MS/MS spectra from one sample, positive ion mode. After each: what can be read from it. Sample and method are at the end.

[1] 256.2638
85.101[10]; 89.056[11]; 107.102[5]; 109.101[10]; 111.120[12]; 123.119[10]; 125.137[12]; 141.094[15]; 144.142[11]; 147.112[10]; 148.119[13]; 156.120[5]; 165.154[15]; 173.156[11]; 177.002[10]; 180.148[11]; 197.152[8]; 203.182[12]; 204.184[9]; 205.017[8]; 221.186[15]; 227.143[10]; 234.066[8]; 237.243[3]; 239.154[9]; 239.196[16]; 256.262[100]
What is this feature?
Best ion formula, uncertain: C16H34NO+. Much of the strong signal is not assigned to this ion. RT = 7.3 min

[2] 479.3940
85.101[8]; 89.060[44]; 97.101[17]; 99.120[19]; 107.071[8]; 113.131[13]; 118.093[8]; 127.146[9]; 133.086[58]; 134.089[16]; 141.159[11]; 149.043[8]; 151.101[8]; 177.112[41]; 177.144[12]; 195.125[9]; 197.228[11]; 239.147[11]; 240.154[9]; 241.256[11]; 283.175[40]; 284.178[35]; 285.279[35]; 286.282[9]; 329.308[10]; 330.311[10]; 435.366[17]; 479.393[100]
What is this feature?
Tentatively 3,6,9,12,15,18-Hexaoxadotriacontan-1-ol, CCCCCCCCCCCCCCOCCOCCOCCOCCOCCOCCO or a related isomer (C26H54O7, [M+H]+). Class: Organooxygen compounds. Estimated probability 0.50. RT = 7.1 min.
Chance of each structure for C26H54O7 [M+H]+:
3,6,9,12,15,18-Hexaoxadotriacontan-1-ol, CCCCCCCCCCCCCCOCCOCCOCCOCCOCCOCCO: 0.38
none of these: 0.62
Annotated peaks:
85.101 C6H13+
97.101 C7H13+
107.071 C4H11O3+
113.131 C8H17+
239.147 C10H23O6+
283.175 C12H27O7+
285.279 C18H37O2+
435.366 C24H51O6+
479.393 C26H55O7+ precursor

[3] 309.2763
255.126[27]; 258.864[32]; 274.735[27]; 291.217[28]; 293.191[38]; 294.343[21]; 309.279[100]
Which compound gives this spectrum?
Best ion formula, uncertain: C20H37O2+. This scan alone may not settle the call. RT = 7.5 min

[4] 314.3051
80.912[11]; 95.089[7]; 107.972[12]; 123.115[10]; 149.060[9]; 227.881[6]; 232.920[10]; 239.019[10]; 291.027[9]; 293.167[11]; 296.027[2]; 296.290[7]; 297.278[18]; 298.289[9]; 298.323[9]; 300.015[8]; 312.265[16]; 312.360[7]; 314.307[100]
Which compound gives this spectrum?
Composition C19H40NO2+; not identified further. RT = 7.4 min

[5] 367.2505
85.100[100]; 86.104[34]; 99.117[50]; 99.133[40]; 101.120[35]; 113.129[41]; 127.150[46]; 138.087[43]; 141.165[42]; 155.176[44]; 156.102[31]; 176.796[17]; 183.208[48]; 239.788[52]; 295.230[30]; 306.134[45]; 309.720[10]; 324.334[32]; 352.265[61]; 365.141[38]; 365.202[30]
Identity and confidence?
Small ions: 141.165 C10H21+, 99.117 C7H15+, 85.100 C6H13+. RT = 7.5 min

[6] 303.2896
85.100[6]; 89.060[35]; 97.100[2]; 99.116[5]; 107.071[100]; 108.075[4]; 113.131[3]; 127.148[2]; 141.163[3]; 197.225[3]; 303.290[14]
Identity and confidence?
Tentatively 2-(2-tetradecoxyethoxy)ethanol, CCCCCCCCCCCCCCOCCOCCO or a related isomer (C18H38O3, [M+H]+). Estimated probability 0.53. RT = 7.7 min.
Chance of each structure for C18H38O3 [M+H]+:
2-(2-tetradecoxyethoxy)ethanol, CCCCCCCCCCCCCCOCCOCCO: 0.53
none of these: 0.47
Annotated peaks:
85.100 C6H13+
99.116 C7H15+
107.071 C4H11O3+
303.290 C18H39O3+ precursor

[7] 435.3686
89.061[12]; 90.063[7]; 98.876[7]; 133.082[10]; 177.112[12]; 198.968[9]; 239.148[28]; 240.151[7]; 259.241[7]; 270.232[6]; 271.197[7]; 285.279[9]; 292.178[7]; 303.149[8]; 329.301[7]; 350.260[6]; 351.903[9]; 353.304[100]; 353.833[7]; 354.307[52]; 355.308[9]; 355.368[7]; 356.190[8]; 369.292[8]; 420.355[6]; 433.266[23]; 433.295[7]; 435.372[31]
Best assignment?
C24H51O6+; most likely C24H50O6 as [M+H]+. No structure assigned. Class: Organooxygen compounds. This scan alone may not settle the call. Estimated probability 0.92. RT = 7.7 min.
Chance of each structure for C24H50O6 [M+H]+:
CCCCCCCCCCCCCCOCCOCCOCCOCCOCCO: 0.42
none of these: 0.58
Annotated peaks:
239.148 C10H23O6+
285.279 C18H37O2+
353.304 C22H41O3+
435.372 C24H51O6+ precursor

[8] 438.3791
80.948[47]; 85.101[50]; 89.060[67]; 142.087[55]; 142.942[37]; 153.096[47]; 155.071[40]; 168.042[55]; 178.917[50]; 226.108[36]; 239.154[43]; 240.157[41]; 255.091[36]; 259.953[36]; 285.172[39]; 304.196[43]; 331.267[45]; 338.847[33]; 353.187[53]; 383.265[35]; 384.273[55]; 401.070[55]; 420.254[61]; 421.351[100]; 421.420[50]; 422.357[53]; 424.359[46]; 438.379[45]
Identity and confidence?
Best ion formula, uncertain: C23H52NO6+. This ion alone may not settle the call. Much of the strong signal is not assigned to this ion. RT = 7.3 min

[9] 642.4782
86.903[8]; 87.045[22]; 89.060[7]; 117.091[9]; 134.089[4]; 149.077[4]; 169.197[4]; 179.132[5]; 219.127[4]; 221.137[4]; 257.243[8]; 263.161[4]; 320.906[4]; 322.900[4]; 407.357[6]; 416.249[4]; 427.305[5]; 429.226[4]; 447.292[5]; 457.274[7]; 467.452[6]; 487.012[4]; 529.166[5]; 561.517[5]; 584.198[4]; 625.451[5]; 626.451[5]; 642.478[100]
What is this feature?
Precursor loses NH3 to 625.451. Small ions: 89.060 C4H9O2+, 87.045 C4H7O2+. Often a marker: 89.060 (polyethylene glycol unit); isomers are possible. RT = 7.4 min

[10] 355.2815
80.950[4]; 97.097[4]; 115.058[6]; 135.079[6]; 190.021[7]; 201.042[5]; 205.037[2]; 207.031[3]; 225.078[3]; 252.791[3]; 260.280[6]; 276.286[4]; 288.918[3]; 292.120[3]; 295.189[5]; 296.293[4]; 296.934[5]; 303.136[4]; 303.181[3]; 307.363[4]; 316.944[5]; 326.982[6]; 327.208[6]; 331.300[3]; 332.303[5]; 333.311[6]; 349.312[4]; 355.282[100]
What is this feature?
Best ion formula, uncertain: C21H39O4+. This scan alone may not settle the call. RT = 7.3 min

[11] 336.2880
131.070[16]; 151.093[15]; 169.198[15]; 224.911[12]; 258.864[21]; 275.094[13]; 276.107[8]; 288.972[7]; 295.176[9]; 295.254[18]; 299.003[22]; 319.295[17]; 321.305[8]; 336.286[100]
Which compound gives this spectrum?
Best ion formula, uncertain: C19H39NNaO2+. This ion alone may not settle the call. RT = 7.4 min

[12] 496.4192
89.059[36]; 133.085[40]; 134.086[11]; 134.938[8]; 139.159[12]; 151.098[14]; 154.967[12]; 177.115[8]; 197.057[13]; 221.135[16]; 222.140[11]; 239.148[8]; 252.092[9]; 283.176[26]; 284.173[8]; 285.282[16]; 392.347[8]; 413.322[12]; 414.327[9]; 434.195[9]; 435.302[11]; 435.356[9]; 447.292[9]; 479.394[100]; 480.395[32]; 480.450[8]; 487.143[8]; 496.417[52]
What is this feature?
Best ion formula, uncertain: C26H58NO7+. Estimated probability 0.57. RT = 7.1 min.
Chance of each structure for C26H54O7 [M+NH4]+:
3,6,9,12,15,18-Hexaoxadotriacontan-1-ol, CCCCCCCCCCCCCCOCCOCCOCCOCCOCCOCCO: 0.38
none of these: 0.62
Annotated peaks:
239.148 C10H23O6+
283.176 C12H27O7+
284.173 C11H26NO7+
479.394 C26H55O7+
496.417 C26H58NO7+ precursor

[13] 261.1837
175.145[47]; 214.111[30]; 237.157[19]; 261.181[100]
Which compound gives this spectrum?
Composition C15H26NaO2+; not identified further. This ion alone may not settle the call. RT = 7.4 min

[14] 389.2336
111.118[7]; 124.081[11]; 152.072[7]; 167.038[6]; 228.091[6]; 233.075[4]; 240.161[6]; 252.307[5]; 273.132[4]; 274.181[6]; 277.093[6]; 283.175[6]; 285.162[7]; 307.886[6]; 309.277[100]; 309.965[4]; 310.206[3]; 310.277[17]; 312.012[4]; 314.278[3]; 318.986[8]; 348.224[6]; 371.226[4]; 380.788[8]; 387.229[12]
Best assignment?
Precursor loses SO3 to 309.277. Small ions: 111.118 C8H15+. RT = 7.5 min

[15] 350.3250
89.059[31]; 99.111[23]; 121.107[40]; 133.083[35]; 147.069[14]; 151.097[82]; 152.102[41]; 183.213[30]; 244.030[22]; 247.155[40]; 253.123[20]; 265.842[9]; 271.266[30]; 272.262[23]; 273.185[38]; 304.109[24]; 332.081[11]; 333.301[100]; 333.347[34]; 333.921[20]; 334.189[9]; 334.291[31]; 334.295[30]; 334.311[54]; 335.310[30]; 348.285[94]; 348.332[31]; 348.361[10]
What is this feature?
Composition C19H44NO4+; not identified further. This scan alone may not settle the call. Much of the strong signal is not assigned to this ion. RT = 7.3 min

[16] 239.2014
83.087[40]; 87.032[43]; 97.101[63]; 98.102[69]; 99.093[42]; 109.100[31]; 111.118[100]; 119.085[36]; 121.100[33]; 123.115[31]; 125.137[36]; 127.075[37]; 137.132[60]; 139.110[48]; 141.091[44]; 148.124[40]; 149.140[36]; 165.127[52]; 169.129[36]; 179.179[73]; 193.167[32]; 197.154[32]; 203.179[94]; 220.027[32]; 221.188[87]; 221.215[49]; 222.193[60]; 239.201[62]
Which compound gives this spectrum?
Composition C15H27O2+; not identified further. RT = 7.4 min

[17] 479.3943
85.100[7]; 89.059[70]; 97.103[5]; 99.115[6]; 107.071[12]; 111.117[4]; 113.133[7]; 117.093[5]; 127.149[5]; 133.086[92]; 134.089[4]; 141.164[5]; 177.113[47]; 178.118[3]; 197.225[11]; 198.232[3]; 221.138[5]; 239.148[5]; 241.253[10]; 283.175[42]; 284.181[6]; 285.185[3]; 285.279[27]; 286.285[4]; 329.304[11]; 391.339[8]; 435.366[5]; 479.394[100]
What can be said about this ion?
Tentatively 3,6,9,12,15,18-Hexaoxadotriacontan-1-ol, CCCCCCCCCCCCCCOCCOCCOCCOCCOCCOCCO or a related isomer (C26H54O7, [M+H]+). Class: Organooxygen compounds. Estimated probability 0.51. RT = 7.6 min.
Chance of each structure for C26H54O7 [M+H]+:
3,6,9,12,15,18-Hexaoxadotriacontan-1-ol, CCCCCCCCCCCCCCOCCOCCOCCOCCOCCOCCO: 0.29
none of these: 0.71
Annotated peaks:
85.100 C6H13+
107.071 C4H11O3+
111.117 C8H15+
113.133 C8H17+
127.149 C9H19+
141.164 C10H21+
197.225 C14H29+
239.148 C10H23O6+
241.253 C16H33O+
283.175 C12H27O7+
285.279 C18H37O2+
329.304 C20H41O3+
391.339 C22H47O5+
435.366 C24H51O6+
479.394 C26H55O7+ precursor

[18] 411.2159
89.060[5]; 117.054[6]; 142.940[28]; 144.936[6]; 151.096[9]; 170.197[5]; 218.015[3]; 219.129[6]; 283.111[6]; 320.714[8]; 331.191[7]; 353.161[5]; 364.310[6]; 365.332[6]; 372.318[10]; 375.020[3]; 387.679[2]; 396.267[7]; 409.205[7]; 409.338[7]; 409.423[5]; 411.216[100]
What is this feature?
Small ions: 117.054 C5H9O3+, 89.060 C4H9O2+. Often a marker: 89.060 (polyethylene glycol unit); isomers are possible. RT = 7.5 min

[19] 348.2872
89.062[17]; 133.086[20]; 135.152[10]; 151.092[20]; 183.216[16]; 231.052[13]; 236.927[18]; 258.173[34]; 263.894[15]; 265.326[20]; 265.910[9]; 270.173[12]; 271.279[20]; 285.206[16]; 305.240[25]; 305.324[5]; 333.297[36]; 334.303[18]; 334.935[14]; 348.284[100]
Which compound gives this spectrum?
Composition C20H39NNaO2+; not identified further. This ion alone may not settle the call. Much of the strong signal is not assigned to this ion. RT = 7.3 min

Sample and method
Study organism: Homo sapiens
Mass spectrometer: maXis
Material: personal beauty product
Method: UPLC-Q-TOF maXis positive mode
Dataset: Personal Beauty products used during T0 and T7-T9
